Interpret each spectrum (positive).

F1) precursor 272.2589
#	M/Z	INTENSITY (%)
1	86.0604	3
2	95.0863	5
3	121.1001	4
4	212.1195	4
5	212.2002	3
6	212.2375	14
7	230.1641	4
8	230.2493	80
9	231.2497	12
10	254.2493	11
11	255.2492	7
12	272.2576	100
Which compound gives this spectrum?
Composition C16H34NO2+; not identified further. This scan alone may not settle the call. Observed at 6.0 min.

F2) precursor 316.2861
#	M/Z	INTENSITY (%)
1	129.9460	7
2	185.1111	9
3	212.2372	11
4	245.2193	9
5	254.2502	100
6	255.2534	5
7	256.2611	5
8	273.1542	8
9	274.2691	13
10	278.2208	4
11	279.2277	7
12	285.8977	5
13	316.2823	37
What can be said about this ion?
Composition C18H38NO3+; not identified further. This scan alone may not settle the call. Observed at 6.0 min.

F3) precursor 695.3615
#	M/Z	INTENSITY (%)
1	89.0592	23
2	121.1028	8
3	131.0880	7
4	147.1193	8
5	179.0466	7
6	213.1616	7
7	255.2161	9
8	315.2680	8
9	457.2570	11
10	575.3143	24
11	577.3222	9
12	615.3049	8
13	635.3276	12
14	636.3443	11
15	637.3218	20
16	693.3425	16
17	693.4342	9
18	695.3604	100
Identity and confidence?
Best ion formula, uncertain: C36H55O13+. This scan alone may not settle the call. Observed at 6.0 min.

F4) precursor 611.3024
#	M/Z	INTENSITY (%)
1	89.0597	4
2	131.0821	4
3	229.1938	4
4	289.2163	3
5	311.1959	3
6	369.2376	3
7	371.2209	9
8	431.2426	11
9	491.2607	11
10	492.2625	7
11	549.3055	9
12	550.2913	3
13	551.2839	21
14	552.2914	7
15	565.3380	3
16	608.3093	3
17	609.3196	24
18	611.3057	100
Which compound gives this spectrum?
Best ion formula, uncertain: C29H48NaO12+. This scan alone may not settle the call. Observed at 6.1 min.
Peaks: 89.0597 C4H9O2+; 229.1938 C17H25+; 289.2163 C19H29O2+; 311.1959 C19H28NaO2+; 369.2376 C22H34NaO3+; 371.2209 C21H32NaO4+; 549.3055 C28H46NaO9+ loss of CH2O3; 611.3057 C29H48NaO12+ (precursor)

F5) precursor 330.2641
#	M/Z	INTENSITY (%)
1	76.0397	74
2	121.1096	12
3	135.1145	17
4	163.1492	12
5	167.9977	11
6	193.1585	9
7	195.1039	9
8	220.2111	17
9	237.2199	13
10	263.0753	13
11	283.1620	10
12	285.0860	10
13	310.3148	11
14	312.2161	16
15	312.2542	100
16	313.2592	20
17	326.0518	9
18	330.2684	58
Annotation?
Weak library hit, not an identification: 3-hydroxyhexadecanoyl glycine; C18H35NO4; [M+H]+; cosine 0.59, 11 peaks. Tentative formulas, best first: C18H36NO4+ (33% of fragment height). Top candidate: [M+H]+ of C18H35NO4. Assuming C18H36NO4+: fragment formulas: 312.2542 C18H34NO3+, 237.2199 C16H29O+, 76.0397 C2H6NO2+. Neutral losses: H2O to 312.2542. Observed at 6.1 min.

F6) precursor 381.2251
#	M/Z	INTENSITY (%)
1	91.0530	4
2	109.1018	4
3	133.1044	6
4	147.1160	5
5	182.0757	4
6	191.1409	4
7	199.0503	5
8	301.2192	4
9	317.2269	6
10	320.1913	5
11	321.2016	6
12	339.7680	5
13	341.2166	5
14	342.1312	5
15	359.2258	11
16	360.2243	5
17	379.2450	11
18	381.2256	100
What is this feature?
Best ion formula, uncertain: C19H34NaO6+. This scan alone may not settle the call. Observed at 6.1 min.

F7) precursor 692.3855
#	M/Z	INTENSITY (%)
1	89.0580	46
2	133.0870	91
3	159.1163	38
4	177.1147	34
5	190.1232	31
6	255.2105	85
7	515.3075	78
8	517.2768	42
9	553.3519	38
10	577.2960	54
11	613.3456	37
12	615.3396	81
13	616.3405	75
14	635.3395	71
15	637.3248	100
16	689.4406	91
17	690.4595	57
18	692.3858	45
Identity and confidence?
Best ion formula, uncertain: C33H58NO14+. This scan alone may not settle the call. Observed at 6.1 min.

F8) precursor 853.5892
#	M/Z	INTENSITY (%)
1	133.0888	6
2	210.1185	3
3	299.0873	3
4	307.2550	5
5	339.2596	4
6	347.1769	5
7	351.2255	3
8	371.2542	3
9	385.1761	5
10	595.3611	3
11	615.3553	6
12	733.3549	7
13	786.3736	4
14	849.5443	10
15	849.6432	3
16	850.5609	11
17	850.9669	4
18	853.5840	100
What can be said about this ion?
Best ion formula, uncertain: C42H86NaO15+. This ion alone may not settle the call. Observed at 6.1 min.

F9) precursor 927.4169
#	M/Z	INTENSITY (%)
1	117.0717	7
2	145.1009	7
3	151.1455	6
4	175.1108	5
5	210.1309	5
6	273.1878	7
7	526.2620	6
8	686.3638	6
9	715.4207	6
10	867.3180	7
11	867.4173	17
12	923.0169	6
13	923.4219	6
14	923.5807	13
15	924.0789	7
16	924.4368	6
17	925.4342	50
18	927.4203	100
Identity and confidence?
Best ion formula, uncertain: C43H68NaO20+. This scan alone may not settle the call. Observed at 6.1 min.

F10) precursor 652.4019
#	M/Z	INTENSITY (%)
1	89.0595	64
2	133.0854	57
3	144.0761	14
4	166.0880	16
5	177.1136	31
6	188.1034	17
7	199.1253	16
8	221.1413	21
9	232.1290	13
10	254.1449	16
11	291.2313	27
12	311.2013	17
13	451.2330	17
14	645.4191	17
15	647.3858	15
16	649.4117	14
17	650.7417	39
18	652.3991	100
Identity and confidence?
Fragments with one fitting formula: 144.0761 C5H10N3O2+, 89.0595 C4H9O2+. Often a marker: 89.0595 (polyethylene glycol unit); isomers are possible. Observed at 6.2 min.

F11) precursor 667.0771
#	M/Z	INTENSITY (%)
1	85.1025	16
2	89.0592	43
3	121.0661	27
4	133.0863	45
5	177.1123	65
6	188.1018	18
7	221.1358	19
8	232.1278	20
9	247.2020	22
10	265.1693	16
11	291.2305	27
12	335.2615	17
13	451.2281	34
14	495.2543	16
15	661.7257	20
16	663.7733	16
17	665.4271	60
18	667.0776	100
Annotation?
Fragments with one fitting formula: 133.0863 C6H13O3+, 89.0592 C4H9O2+. Often a marker: 133.0863 (polyethylene glycol unit), 89.0592 (polyethylene glycol unit); isomers are possible. Observed at 6.2 min.

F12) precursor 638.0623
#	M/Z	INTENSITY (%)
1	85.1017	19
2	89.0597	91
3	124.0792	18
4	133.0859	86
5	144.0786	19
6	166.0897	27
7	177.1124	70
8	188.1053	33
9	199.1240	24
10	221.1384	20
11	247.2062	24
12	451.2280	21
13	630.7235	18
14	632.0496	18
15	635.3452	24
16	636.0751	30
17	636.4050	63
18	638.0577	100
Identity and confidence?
Fragments with one fitting formula: 133.0859 C6H13O3+, 89.0597 C4H9O2+, 85.1017 C6H13+. Often a marker: 133.0859 (polyethylene glycol unit), 89.0597 (polyethylene glycol unit); isomers are possible. Observed at 6.2 min.

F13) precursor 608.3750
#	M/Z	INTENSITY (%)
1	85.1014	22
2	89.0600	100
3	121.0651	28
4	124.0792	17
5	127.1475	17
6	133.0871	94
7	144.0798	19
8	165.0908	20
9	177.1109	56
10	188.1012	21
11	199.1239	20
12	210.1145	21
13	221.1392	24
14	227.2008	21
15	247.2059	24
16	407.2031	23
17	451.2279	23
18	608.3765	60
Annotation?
Fragments with one fitting formula: 144.0798 C10H10N+, 127.1475 C9H19+, 121.0651 C8H9O+, 89.0600 C4H9O2+, 85.1014 C6H13+. Often a marker: 89.0600 (polyethylene glycol unit); isomers are possible. Observed at 6.2 min.

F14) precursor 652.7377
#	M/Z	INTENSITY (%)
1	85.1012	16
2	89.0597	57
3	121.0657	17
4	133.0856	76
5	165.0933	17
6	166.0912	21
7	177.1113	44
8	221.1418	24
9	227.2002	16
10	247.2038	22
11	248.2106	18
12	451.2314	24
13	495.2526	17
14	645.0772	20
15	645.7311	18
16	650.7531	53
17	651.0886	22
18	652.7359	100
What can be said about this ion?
Fragments with one fitting formula: 89.0597 C4H9O2+, 85.1012 C6H13+. Often a marker: 89.0597 (polyethylene glycol unit); isomers are possible. Observed at 6.2 min.

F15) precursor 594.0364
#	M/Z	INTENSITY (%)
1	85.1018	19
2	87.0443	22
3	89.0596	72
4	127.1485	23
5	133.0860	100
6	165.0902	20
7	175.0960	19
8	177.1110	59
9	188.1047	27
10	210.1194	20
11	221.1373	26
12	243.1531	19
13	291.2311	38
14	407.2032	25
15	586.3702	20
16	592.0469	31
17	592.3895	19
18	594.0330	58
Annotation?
Fragments with one fitting formula: 133.0860 C6H13O3+, 127.1485 C9H19+, 89.0596 C4H9O2+, 87.0443 C4H7O2+, 85.1018 C6H13+. Often a marker: 133.0860 (polyethylene glycol unit), 89.0596 (polyethylene glycol unit); isomers are possible. Observed at 6.2 min.

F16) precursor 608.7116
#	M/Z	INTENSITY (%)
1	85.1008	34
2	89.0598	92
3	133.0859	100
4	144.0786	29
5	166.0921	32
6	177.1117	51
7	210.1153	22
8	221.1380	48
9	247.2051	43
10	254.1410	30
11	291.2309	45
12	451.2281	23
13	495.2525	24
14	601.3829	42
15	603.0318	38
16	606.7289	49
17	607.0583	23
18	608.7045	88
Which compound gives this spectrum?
Fragments with one fitting formula: 133.0859 C6H13O3+, 89.0598 C4H9O2+, 85.1008 C6H13+. Often a marker: 133.0859 (polyethylene glycol unit), 89.0598 (polyethylene glycol unit); isomers are possible. Observed at 6.2 min.

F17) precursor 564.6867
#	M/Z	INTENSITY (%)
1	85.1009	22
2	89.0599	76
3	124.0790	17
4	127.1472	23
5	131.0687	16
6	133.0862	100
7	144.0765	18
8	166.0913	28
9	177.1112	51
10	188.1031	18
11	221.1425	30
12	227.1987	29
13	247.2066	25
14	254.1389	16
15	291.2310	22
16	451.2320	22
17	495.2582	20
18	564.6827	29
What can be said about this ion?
Fragments with one fitting formula: 133.0862 C6H13O3+, 127.1472 C9H19+, 89.0599 C4H9O2+, 85.1009 C6H13+. Often a marker: 133.0862 (polyethylene glycol unit), 89.0599 (polyethylene glycol unit); isomers are possible. Observed at 6.2 min.

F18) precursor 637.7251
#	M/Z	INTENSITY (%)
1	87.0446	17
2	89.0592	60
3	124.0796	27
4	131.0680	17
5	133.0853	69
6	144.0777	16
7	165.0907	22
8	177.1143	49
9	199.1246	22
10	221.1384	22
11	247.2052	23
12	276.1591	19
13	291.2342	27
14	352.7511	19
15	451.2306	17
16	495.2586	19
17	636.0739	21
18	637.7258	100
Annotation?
Fragments with one fitting formula: 89.0592 C4H9O2+, 87.0446 C4H7O2+. Often a marker: 89.0592 (polyethylene glycol unit); isomers are possible. Observed at 6.2 min.

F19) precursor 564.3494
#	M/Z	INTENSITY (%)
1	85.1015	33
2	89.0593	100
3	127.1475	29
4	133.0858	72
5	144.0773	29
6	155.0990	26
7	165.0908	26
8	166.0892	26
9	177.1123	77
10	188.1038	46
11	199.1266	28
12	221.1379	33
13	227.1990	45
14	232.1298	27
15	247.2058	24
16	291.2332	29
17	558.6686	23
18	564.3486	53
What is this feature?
Fragments with one fitting formula: 133.0858 C6H13O3+, 127.1475 C9H19+, 89.0593 C4H9O2+, 85.1015 C6H13+. Often a marker: 133.0858 (polyethylene glycol unit), 89.0593 (polyethylene glycol unit); isomers are possible. Observed at 6.2 min.

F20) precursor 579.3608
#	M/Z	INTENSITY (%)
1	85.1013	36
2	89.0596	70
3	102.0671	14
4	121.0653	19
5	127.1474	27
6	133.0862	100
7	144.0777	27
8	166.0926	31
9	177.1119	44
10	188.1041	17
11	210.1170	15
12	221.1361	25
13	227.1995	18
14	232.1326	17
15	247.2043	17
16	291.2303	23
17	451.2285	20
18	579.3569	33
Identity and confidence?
Fragments with one fitting formula: 133.0862 C6H13O3+, 127.1474 C9H19+, 121.0653 C8H9O+, 89.0596 C4H9O2+, 85.1013 C6H13+. Often a marker: 133.0862 (polyethylene glycol unit), 89.0596 (polyethylene glycol unit); isomers are possible. Observed at 6.2 min.

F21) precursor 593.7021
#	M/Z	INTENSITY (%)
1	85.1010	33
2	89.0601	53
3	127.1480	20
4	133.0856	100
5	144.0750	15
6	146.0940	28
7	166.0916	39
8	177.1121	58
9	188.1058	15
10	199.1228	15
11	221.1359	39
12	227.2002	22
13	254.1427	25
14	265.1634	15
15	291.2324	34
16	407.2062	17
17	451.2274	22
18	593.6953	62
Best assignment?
Fragments with one fitting formula: 127.1480 C9H19+, 89.0601 C4H9O2+, 85.1010 C6H13+. Often a marker: 89.0601 (polyethylene glycol unit); isomers are possible. Observed at 6.2 min.

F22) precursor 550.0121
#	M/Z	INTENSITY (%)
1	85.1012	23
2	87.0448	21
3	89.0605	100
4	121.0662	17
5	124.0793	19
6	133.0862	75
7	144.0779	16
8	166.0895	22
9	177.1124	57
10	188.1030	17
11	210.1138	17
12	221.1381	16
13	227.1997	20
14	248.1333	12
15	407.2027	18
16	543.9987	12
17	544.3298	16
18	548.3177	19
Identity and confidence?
Fragments with one fitting formula: 133.0862 C6H13O3+, 89.0605 C4H9O2+, 87.0448 C4H7O2+, 85.1012 C6H13+. Often a marker: 133.0862 (polyethylene glycol unit), 89.0605 (polyethylene glycol unit); isomers are possible. Observed at 6.2 min.

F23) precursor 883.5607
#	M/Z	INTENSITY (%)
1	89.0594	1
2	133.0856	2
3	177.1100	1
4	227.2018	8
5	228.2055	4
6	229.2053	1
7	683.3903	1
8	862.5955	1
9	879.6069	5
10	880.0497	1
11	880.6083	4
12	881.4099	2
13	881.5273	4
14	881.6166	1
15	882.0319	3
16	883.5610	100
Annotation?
Best ion formula, uncertain: C42H84NaO17+. Observed at 6.2 min.

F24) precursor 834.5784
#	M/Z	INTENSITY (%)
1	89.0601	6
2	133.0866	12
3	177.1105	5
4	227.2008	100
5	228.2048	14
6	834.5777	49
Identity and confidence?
[M+NH4]+ of C40H80O16; probably CCCCCCCCCCCC(=O)OCCOCCOCCOCCOCCOCCOCCOCCOCCOCCOCCOCCOCCOCCO or a near isomer. Class: Fatty Acyls. Observed at 6.2 min.
Possible structures for C40H80O16 [M+NH4]+ (probability): CCCCCCCCCCCC(=O)OCCOCCOCCOCCOCCOCCOCCOCCOCCOCCOCCOCCOCCOCCO, p=76%; none of these, p=24%
Peaks: 89.0601 C4H9O2+; 133.0866 C6H13O3+; 227.2008 C14H27O2+; 834.5777 C40H84NO16+ (precursor)

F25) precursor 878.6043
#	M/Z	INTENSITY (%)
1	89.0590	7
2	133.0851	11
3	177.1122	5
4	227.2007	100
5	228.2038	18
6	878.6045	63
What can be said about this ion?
[M+NH4]+ of C42H84O17; probably CCCCCCCCCCCC(=O)OCCOCCOCCOCCOCCOCCOCCOCCOCCOCCOCCOCCOCCOCCOCCO or a near isomer. Observed at 6.2 min.
Possible structures for C42H84O17 [M+NH4]+ (probability): CCCCCCCCCCCC(=O)OCCOCCOCCOCCOCCOCCOCCOCCOCCOCCOCCOCCOCCOCCOCCO, p=76%; none of these, p=24%
Peaks: 89.0590 C4H9O2+; 133.0851 C6H13O3+; 177.1122 C8H17O4+; 227.2007 C14H27O2+; 878.6045 C42H88NO17+ (precursor)

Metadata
Organism or sample type: Homo sapiens
MS platform: maXis impact HD
Method: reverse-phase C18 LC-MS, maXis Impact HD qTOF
Extract: 90% ethanol-water
Material: stool (fecal swab)
Study: American Gut Phase 1 - Metabolomics
Keywords: human, stool, fecal, metabolome
